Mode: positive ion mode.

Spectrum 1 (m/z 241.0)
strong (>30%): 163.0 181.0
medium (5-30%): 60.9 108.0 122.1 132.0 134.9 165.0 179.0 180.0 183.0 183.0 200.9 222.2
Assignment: Likely inorganic or metal-containing ion. A better scan would help confirm this. Eluted at 65 s.

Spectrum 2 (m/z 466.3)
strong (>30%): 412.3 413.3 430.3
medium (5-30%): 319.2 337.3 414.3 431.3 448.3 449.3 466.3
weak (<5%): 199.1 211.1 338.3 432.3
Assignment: Likely glycocholic acid, CC(CCC(=O)NCC(=O)O)C1CCC2C3C(O)CC4CC(O)CCC4(C)C3CC(O)C12C (C26H43NO6, [M+H]+). Likely class: Steroids and steroid derivatives. Eluted at 191 s.
Ranked candidates for C26H43NO6 [M+H]+: glycocholic acid, CC(CCC(=O)NCC(=O)O)C1CCC2C3C(O)CC4CC(O)CCC4(C)C3CC(O)C12C 0.90; none of these 0.10

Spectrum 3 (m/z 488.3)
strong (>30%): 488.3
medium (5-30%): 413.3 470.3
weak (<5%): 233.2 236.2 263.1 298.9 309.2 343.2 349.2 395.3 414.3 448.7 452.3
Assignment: Tentative composition C26H43NNaO6+. A better scan would help confirm this. Eluted at 191 s.

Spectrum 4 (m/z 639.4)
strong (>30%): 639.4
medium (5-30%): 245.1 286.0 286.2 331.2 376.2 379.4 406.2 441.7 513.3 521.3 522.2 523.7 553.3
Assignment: Tentative composition C33H60NaO10+. This ion alone may not settle the call. Eluted at 395 s.

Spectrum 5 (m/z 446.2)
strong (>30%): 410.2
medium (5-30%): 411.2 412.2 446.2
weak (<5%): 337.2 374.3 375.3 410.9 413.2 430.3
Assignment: Tentatively Columbamide C, COCC(CO)N(C)C(=O)CCC=CCCCCC(Cl)CCCCCCCl or a related isomer (C21H39Cl2NO3, [M+Na]+). This ion alone may not settle the call. Eluted at 398 s.

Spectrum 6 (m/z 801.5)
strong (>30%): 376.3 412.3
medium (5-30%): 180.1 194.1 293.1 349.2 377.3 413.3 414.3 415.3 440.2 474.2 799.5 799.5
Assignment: Tentatively Columbamide J, CCCCCCC(Cl)CCCCC=CCCC(=O)N(C)C(CO)COC or a related isomer (C21H40ClNO3, [2M+Na]+). This ion alone may not settle the call. Eluted at 433 s.

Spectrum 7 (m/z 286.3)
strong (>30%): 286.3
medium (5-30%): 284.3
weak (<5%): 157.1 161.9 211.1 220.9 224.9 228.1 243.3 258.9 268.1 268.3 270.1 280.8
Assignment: Tentative composition C18H40NO+. A better scan would help confirm this. Eluted at 451 s.

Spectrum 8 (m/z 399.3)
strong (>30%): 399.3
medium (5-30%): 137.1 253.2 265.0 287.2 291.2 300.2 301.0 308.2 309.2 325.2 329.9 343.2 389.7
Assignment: Tentative composition C21H44NaO5+. This ion alone may not settle the call. Eluted at 455 s.

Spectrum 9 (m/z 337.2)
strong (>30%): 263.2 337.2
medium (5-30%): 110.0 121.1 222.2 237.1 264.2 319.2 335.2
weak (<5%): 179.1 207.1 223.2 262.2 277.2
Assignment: Tentative composition C18H34NaO4+. A better scan would help confirm this. Eluted at 457 s.

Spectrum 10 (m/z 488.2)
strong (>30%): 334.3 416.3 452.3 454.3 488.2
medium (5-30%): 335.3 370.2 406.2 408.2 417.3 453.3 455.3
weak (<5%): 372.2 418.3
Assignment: Likely Columbamide A, COCC(COC(C)=O)N(C)C(=O)CCC=CCCCCC(Cl)CCCCCCCl or a close isomer (C23H41Cl2NO4, [M+Na]+). Likely class: Fatty Acyls. Eluted at 460 s.
Ranked candidates for C23H41Cl2NO4 [M+Na]+: Columbamide A, COCC(COC(C)=O)N(C)C(=O)CCC=CCCCCC(Cl)CCCCCCCl 0.40; none of these 0.60

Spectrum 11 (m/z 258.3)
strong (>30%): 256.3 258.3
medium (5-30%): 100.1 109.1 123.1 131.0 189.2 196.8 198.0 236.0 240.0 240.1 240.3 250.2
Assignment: Tentative composition C16H36NO+. A better scan would help confirm this. Eluted at 484 s.

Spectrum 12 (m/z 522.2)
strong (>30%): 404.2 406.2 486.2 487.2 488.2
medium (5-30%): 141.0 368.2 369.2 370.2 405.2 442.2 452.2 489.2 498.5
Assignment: Likely Columbamide B, COCC(COC(C)=O)N(C)C(=O)CCC=CCCCCC(Cl)CCCCCC(Cl)Cl or a close isomer (C23H40Cl3NO4, [M+Na]+). Eluted at 486 s.
Ranked candidates for C23H40Cl3NO4 [M+Na]+: Columbamide B, COCC(COC(C)=O)N(C)C(=O)CCC=CCCCCC(Cl)CCCCCC(Cl)Cl 0.16; none of these 0.84

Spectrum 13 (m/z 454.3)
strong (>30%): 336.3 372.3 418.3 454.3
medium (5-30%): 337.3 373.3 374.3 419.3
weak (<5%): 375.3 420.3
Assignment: Tentatively Columbamide K, CCCCCCC(Cl)CCCCC=CCCC(=O)N(C)C(COC)COC(C)=O or a related isomer (C23H42ClNO4, [M+Na]+). Eluted at 499 s.
Ranked candidates for C23H42ClNO4 [M+Na]+: Columbamide K, CCCCCCC(Cl)CCCCC=CCCC(=O)N(C)C(COC)COC(C)=O 0.63; none of these 0.37

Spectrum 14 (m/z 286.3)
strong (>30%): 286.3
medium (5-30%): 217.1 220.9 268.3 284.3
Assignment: Tentative composition C18H40NO+. A better scan would help confirm this. Eluted at 513 s.

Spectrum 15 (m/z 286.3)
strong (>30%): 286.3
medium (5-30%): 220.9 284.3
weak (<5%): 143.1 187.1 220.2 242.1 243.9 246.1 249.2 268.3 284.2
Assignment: Tentative composition C18H40NO+. A better scan would help confirm this. Eluted at 544 s.

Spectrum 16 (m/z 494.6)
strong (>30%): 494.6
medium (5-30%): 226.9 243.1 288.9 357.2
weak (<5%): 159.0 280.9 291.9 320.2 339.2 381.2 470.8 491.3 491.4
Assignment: Tentative composition C34H72N+. A better scan would help confirm this. Eluted at 568 s.

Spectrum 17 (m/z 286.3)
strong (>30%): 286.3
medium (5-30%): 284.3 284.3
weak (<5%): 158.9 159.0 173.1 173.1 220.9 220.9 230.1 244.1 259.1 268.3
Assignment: Tentative composition C18H40NO+. A better scan would help confirm this. Eluted at 577 s.

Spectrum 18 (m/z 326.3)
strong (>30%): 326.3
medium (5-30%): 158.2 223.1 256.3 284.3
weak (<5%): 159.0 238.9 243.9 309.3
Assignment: Ion formula C21H44NO+; adduct and structure open. A better scan would help confirm this. Eluted at 595 s.

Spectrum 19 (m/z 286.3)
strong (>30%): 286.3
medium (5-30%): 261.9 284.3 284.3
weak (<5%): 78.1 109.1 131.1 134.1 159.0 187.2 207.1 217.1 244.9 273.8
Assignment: Ion formula C18H40NO+; adduct and structure open. A better scan would help confirm this. Eluted at 608 s.

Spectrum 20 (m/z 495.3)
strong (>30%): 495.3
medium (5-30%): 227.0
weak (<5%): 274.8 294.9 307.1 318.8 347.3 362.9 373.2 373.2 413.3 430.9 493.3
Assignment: Ion formula C29H45NaO3P+; adduct and structure open. This ion alone may not settle the call. Eluted at 616 s.

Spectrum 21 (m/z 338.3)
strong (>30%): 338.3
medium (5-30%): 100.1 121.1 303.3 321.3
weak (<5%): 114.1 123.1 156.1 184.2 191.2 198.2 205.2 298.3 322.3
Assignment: Probably FA 22:1 amide, C22H43NO, as [M+H]+. Eluted at 620 s.

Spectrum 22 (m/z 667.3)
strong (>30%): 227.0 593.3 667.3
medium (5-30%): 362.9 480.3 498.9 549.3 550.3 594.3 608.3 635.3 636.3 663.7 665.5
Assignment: Tentative composition C38H43N4O7+. A better scan would help confirm this. Eluted at 633 s.

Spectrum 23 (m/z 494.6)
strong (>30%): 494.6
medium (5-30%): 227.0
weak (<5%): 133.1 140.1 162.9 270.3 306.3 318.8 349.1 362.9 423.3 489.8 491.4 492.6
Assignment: Tentative composition C34H72N+. A better scan would help confirm this. Eluted at 634 s.

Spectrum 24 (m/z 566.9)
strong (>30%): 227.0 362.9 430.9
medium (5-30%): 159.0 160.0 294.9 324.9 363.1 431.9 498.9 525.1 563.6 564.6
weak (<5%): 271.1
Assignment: Likely inorganic or metal-containing ion. Eluted at 637 s.

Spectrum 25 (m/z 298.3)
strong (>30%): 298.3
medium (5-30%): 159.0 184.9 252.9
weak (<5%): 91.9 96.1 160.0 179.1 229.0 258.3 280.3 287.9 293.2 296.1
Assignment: Tentative composition C19H40NO+. A better scan would help confirm this. Eluted at 640 s.

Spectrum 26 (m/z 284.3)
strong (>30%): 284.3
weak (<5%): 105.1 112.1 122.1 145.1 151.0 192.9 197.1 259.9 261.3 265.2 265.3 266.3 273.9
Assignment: Ion formula C18H38NO+; adduct and structure open. A better scan would help confirm this. Eluted at 643 s.

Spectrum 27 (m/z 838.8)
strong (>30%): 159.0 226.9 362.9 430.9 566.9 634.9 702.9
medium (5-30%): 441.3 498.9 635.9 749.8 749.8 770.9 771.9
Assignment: Likely salt cluster ion: C12H8O20F6Na11+. A better scan would help confirm this. Eluted at 649 s.

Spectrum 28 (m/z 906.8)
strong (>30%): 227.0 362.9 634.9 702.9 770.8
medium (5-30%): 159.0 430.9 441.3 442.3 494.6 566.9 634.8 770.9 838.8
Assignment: Likely salt cluster ion: C13H13O26Na14+. A better scan would help confirm this. Eluted at 654 s.

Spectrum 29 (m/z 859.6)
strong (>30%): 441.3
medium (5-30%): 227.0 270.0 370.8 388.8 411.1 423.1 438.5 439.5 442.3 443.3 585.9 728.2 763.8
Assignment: Ion formula C52H84NaO8+; adduct and structure open. A better scan would help confirm this. Eluted at 659 s.

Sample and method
Species: Cyanobacteria
Acquired on: maXis
Preparation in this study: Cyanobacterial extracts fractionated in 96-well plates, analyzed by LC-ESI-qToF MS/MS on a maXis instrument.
Sample: method: LC-ESI-qToF MS/MS, maXis
Title: Cyanobacteria
Accession: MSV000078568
